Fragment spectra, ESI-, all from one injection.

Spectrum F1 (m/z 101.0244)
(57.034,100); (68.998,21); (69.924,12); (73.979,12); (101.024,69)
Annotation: Likely formula C4H6O3 ([M-H]-, ion C4H5O3-). The spectrum may be mixed. Elutes at 37.5 min.
Assigned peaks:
  m/z 57.034 C3H5O-
  m/z 68.998 C3HO2-
  m/z 101.024 C4H5O3- precursor
Ranked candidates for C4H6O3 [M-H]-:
  Acetoacetic acid, CC(=O)CC(=O)O (30%)
  Succinic acid semialdehyde, O=CCCC(=O)O (7%)
  buta-1,3-diene-1,1,4-triol, OC=CC=C(O)O (6%)
  not listed (57%)

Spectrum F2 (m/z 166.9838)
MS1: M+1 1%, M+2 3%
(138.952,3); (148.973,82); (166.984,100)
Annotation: Likely iron adduct ion: FeC3H11O2S-. This scan alone may not settle the call. Elutes at 37.1 min.

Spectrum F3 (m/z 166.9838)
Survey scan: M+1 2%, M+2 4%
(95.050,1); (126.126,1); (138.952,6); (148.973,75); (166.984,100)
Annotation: Likely iron adduct ion: FeC3H11O2S-. This scan alone may not settle the call. Elutes at 37.0 min.

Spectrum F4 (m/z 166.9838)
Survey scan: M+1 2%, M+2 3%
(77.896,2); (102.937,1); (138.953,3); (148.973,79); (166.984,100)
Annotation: Likely iron adduct ion: FeC3H11O2S-. This scan alone may not settle the call. Elutes at 37.5 min.

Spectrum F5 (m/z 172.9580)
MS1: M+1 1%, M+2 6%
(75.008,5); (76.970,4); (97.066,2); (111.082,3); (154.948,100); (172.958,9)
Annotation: Reads as inorganic or metal-containing ion. Elutes at 37.6 min.

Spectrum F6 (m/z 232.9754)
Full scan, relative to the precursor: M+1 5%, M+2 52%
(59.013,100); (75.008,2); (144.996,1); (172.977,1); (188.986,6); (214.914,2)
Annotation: By mass alone: 59.013 C2H3O2-. Tentative formulas, best first: C7H5O7S- (72% of fragment height). Elutes at 37.3 min.

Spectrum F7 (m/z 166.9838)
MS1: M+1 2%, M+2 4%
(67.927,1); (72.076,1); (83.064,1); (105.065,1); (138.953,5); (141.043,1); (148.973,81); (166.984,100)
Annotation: Likely iron adduct ion: FeC3H11O2S-. This scan alone may not settle the call. Elutes at 37.2 min.

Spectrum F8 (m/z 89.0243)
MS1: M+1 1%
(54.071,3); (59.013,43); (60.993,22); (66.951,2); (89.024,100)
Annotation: Tentative composition C3H5O3-. Elutes at 36.9 min.
Assigned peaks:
  m/z 59.013 C2H3O2-
  m/z 60.993 CHO3-
  m/z 89.024 C3H5O3- precursor
Ranked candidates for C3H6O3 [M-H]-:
  3-hydroxypropionic acid, O=C(O)CCO (10%)
  oxetane-2,2-diol, OC1(O)CCO1 (6%)
  3-(hydroxymethyl)oxiran-2-ol, OCC1OC1O (4%)
  Methoxyacetic acid, COCC(=O)O (4%)
  not listed (76%)

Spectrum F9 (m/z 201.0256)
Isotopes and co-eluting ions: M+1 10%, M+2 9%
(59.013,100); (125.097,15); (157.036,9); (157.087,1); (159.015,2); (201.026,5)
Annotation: Tentative formulas, best first: C5H13O4S2- (52% of fragment height). Elutes at 37.1 min.

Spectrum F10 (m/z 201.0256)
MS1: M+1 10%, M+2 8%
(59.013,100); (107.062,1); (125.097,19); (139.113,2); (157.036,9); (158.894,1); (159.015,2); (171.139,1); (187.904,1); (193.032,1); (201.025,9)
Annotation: No confident match or formula. Elutes at 37.3 min.

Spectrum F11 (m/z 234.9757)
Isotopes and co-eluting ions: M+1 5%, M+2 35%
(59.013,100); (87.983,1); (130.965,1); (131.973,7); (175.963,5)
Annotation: By mass alone: 59.013 C2H3O2-. Tentative formulas, best first: C6H4ClN2O6- (93% of fragment height). Elutes at 37.3 min.

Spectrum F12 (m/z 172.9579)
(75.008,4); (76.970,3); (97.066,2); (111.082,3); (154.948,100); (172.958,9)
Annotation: Reads as inorganic or metal-containing ion. Elutes at 37.3 min.

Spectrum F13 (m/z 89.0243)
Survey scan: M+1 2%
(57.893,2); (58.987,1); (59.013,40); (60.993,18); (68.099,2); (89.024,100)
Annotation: Likely formula C3H6O3 ([M-H]-, ion C3H5O3-). Elutes at 37.3 min.
Assigned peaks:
  m/z 59.013 C2H3O2-
  m/z 60.993 CHO3-
  m/z 89.024 C3H5O3- precursor
Ranked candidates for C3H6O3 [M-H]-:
  2-methyloxirane-2,3-diol, CC1(O)OC1O (13%)
  Methoxyacetic acid, COCC(=O)O (10%)
  oxetane-2,2-diol, OC1(O)CCO1 (10%)
  Glyceraldehyde, O=CC(O)CO (9%)
  not listed (58%)

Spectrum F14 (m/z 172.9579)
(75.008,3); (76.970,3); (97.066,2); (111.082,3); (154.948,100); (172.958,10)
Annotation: Reads as inorganic or metal-containing ion. Elutes at 37.4 min.

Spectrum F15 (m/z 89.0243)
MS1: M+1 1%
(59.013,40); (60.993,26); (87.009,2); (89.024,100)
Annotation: Likely formula C3H6O3 ([M-H]-, ion C3H5O3-). Elutes at 37.5 min.
Assigned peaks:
  m/z 59.013 C2H3O2-
  m/z 60.993 CHO3-
  m/z 89.024 C3H5O3- precursor
Ranked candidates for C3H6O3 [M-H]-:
  3-hydroxypropionic acid, O=C(O)CCO (49%)
  Dihydroxyacetone, O=C(CO)CO (14%)
  oxetane-2,2-diol, OC1(O)CCO1 (3%)
  not listed (34%)

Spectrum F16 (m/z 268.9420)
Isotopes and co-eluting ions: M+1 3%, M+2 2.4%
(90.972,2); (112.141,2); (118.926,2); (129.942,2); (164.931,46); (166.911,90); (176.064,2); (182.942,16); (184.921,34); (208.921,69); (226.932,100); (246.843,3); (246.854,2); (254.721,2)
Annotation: Reads as inorganic or metal-containing ion. Elutes at 37.1 min.

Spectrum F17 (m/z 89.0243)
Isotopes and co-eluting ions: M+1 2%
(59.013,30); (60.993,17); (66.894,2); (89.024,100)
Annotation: Tentative composition C3H5O3-. Elutes at 37.4 min.
Assigned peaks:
  m/z 59.013 C2H3O2-
  m/z 60.993 CHO3-
  m/z 89.024 C3H5O3- precursor

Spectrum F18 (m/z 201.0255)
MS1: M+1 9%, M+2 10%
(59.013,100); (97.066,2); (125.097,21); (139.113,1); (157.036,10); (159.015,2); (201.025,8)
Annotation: Mass differences fit CO2 to 157.036. Elutes at 36.9 min.

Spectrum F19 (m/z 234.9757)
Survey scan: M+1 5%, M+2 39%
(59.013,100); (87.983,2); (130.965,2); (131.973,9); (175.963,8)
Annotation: By mass alone: 59.013 C2H3O2-. Tentative formulas, best first: C6H4ClN2O6- (93% of fragment height). Elutes at 37.5 min.

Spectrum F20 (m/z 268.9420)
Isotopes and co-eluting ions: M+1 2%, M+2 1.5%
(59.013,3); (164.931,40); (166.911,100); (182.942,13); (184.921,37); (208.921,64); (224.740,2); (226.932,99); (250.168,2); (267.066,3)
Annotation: Reads as inorganic or metal-containing ion. Elutes at 37.2 min.

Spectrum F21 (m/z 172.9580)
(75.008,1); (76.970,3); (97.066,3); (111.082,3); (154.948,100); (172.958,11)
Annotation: Reads as inorganic or metal-containing ion. Elutes at 37.2 min.

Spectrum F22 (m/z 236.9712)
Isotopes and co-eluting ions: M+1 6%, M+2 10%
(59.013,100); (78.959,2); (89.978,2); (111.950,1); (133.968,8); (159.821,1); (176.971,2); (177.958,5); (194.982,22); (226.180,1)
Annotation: By mass alone: 59.013 C2H3O2-. Tentative formulas, best first: C6H5O8S- (66% of fragment height). Top candidate: [M-H]- of C6H6O8S. Elutes at 37.2 min.

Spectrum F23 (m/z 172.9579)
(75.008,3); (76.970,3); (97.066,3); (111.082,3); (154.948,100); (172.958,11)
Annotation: Reads as inorganic or metal-containing ion. Elutes at 37.1 min.

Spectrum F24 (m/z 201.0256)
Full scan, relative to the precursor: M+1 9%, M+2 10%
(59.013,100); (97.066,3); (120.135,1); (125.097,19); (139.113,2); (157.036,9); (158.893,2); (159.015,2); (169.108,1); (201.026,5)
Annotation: No confident match or formula. Elutes at 37.4 min.

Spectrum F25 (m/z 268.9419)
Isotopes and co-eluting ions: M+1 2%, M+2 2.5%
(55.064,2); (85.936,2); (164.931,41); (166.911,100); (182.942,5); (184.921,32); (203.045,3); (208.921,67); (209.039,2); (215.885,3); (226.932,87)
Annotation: Reads as inorganic or metal-containing ion. Elutes at 37.4 min.

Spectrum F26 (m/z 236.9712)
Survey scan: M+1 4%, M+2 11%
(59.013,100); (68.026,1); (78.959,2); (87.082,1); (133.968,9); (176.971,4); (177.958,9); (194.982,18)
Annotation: By mass alone: 59.013 C2H3O2-. Tentative formulas, best first: C6H5O8S- (70% of fragment height). Top candidate: [M-H]- of C6H6O8S. Elutes at 37.4 min.

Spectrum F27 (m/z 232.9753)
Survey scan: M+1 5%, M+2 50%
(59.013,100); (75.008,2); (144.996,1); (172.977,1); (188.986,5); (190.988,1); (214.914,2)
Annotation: By mass alone: 59.013 C2H3O2-. Tentative formulas, best first: C7H5O7S- (74% of fragment height). Elutes at 37.0 min.

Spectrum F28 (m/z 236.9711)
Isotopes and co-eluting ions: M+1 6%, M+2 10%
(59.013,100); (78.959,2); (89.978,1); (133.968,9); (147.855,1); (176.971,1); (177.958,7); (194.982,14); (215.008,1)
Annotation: By mass alone: 59.013 C2H3O2-. Tentative formulas, best first: C6H5O8S- (72% of fragment height). Top candidate: [M-H]- of C6H6O8S. Elutes at 37.3 min.

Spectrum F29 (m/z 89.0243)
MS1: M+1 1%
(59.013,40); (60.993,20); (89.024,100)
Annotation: Likely formula C3H6O3 ([M-H]-, ion C3H5O3-). Elutes at 37.1 min.
Assigned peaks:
  m/z 59.013 C2H3O2-
  m/z 60.993 CHO3-
  m/z 89.024 C3H5O3- precursor
Ranked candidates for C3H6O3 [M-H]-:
  3-hydroxypropionic acid, O=C(O)CCO (49%)
  Dihydroxyacetone, O=C(CO)CO (14%)
  oxetane-2,2-diol, OC1(O)CCO1 (3%)
  not listed (34%)

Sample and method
Source: Mus musculus
MS platform: Thermo Exactive Plus Orbitrap
Genotype: wild type
Material: bone marrow-derived macrophages
Method: HILIC, negative mode
Treatment: cystine starvation
Time: 9 h
Sample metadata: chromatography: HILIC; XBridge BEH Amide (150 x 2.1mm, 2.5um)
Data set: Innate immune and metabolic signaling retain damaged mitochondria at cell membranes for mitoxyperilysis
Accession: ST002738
